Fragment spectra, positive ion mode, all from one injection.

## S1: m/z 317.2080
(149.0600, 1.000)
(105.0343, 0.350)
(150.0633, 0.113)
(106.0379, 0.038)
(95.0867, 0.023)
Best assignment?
C18H30NaO3+; most likely C18H30O3 as [M+Na]+. No structure assigned. Another ion of the same compound would help confirm this. Estimated probability 0.84. Eluted at 404 s.
Peak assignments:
- m/z 105.0343 C7H5O+
- m/z 149.0600 C9H9O2+

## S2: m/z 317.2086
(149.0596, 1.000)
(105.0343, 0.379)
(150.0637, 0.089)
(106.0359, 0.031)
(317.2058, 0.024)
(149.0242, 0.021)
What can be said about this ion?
Tentatively the lipid FA 18:3;O (C18H30O3, [M+Na]+). Another ion of the same compound would help confirm this. Estimated probability 0.63. Eluted at 410 s.
Peak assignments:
- m/z 105.0343 C7H5O+
- m/z 149.0596 C9H9O2+

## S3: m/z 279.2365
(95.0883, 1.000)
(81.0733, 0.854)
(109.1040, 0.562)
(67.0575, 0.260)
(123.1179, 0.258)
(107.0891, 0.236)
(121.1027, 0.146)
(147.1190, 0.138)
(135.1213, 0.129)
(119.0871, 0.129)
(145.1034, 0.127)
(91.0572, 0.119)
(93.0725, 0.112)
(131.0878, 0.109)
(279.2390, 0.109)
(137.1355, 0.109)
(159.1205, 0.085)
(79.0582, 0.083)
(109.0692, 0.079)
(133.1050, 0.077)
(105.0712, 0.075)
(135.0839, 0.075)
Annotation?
No confident formula. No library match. Eluted at 463 s.

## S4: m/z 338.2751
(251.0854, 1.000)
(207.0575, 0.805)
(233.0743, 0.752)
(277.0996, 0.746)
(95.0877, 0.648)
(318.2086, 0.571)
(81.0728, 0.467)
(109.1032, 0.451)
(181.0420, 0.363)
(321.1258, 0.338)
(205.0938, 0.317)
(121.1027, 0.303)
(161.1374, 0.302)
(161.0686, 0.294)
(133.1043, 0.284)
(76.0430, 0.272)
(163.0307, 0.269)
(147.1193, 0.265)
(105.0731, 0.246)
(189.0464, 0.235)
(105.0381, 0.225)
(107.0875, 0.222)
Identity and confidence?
Low-mass fragments fit 121.1027 C9H13+. No confident formula. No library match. Eluted at 437 s.

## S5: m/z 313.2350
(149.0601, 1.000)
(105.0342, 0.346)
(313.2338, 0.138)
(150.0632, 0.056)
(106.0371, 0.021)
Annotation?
Formula candidates: C18H33O4+ 0.30. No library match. Eluted at 396 s.

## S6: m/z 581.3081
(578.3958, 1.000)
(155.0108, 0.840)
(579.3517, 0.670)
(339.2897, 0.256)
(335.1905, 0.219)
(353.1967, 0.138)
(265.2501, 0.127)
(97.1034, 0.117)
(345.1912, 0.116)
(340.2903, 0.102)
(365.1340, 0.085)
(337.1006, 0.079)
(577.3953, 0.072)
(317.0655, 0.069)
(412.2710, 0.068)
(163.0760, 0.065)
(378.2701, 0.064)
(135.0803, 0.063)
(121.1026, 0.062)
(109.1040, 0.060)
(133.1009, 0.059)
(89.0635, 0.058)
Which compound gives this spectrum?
Tentative composition C27H50O11P+. This scan alone may not settle the call. Eluted at 394 s.

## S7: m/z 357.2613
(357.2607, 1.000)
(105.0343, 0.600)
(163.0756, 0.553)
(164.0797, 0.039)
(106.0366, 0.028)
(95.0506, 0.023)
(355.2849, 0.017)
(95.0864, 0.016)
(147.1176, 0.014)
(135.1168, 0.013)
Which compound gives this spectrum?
Formula candidates: C20H37O5+ 0.35. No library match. Eluted at 395 s.

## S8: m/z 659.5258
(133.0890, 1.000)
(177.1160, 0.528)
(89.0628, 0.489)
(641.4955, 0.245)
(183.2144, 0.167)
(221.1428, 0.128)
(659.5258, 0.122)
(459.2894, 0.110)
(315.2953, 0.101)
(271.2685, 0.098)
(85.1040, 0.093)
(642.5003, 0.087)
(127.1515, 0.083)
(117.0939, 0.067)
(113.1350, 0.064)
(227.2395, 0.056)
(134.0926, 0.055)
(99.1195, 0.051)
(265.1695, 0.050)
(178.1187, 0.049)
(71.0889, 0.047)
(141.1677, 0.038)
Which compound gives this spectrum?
Tentative composition C39H72NaO6+. The call may need more than this one scan. Much of the strong signal is not assigned to this ion. Eluted at 446 s.

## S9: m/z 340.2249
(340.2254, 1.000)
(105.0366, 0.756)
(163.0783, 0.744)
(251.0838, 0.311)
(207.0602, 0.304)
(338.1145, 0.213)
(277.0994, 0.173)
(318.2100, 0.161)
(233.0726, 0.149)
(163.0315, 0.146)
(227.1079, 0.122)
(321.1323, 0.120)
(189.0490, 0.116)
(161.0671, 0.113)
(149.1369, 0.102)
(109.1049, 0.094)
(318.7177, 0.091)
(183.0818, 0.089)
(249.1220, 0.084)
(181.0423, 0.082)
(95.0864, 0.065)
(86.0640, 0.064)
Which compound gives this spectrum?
Low-mass fragments fit 95.0864 C7H11+. No confident formula. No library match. Eluted at 456 s.

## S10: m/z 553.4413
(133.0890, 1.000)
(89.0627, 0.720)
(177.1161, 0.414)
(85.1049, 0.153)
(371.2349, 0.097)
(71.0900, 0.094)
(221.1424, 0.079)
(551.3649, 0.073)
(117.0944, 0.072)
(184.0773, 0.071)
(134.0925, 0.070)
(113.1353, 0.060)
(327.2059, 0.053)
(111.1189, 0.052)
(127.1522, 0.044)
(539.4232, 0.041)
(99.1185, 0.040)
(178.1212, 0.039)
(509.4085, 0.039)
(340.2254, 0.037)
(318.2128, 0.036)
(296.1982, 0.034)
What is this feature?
Tentative composition C28H61N2O8+. Another ion of the same compound would help confirm this. Estimated probability 0.83. Eluted at 440 s.
Peak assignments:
- m/z 133.0890 C9H11N+•
- m/z 177.1161 C11H15NO+•
- m/z 184.0773 C12H10NO+

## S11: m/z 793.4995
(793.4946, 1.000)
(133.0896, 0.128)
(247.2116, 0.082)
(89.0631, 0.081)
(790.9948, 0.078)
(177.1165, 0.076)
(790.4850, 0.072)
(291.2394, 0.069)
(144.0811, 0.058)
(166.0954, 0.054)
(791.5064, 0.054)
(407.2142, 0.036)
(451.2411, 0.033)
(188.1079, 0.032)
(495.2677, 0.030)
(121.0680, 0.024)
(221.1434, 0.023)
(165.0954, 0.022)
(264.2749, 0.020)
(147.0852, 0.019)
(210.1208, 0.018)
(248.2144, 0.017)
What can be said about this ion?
Low-mass fragments fit 144.0811 C10H10N+. No confident formula. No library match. Eluted at 417 s.

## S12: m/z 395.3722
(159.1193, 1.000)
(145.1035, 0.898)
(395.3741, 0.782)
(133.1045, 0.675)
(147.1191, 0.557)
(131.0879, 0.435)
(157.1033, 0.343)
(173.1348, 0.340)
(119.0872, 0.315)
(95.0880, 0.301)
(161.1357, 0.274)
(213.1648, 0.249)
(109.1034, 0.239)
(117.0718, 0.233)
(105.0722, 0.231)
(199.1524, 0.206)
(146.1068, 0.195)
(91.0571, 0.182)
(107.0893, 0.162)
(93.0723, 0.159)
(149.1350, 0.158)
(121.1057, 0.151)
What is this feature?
No confident formula. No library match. Eluted at 476 s.

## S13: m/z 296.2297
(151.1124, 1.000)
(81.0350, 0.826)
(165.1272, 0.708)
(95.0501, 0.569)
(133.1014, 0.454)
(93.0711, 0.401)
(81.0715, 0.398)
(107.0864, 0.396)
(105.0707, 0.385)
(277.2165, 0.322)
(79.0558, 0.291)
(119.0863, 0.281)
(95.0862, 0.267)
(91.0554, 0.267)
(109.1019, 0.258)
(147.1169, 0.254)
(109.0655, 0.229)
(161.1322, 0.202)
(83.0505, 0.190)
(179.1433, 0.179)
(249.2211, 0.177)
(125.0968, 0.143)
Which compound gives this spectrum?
Tentatively the lipid FA 18:3;O (C18H30O3, [M+H]+). The selected precursor is its M+1 isotope peak. Estimated probability 0.66. Eluted at 409 s.

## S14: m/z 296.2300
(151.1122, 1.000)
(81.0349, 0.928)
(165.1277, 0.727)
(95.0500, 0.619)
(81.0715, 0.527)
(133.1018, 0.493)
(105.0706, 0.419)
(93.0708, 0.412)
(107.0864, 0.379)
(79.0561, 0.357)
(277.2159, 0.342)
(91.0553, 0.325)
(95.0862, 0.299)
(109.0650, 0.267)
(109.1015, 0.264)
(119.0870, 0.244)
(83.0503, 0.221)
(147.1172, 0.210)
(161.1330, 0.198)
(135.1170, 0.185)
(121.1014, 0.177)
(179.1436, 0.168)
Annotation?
Tentatively the lipid FA 18:3;O (C18H30O3, [M+H]+). The selected precursor is its M+1 isotope peak. Estimated probability 0.64. Eluted at 410 s.

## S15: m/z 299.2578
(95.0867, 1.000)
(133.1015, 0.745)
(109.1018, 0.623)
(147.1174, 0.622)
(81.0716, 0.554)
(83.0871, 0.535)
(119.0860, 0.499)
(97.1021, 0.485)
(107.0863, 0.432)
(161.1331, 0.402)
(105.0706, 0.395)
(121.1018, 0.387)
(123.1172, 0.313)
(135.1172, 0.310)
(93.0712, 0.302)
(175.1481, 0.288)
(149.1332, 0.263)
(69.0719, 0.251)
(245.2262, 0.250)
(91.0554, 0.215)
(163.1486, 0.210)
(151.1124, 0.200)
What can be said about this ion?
Tentatively the lipid FA 18:1;O (C18H34O3, [M+H]+). Estimated probability 0.51. Eluted at 405 s.
Peak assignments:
- m/z 91.0554 C7H7+
- m/z 93.0712 C7H9+
- m/z 95.0867 C7H11+
- m/z 97.1021 C7H13+
- m/z 105.0706 C8H9+
- m/z 107.0863 C8H11+
- m/z 109.1018 C8H13+
- m/z 119.0860 C9H11+
- m/z 121.1018 C9H13+
- m/z 123.1172 C9H15+
- m/z 133.1015 C10H13+
- m/z 135.1172 C10H15+
- m/z 147.1174 C11H15+
- m/z 149.1332 C11H17+
- m/z 151.1124 C10H15O+
- m/z 161.1331 C12H17+
- m/z 163.1486 C12H19+
- m/z 245.2262 C18H29+ loss of 3 H2O

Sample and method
Source: Homo sapiens
MS platform: maXis
Preparation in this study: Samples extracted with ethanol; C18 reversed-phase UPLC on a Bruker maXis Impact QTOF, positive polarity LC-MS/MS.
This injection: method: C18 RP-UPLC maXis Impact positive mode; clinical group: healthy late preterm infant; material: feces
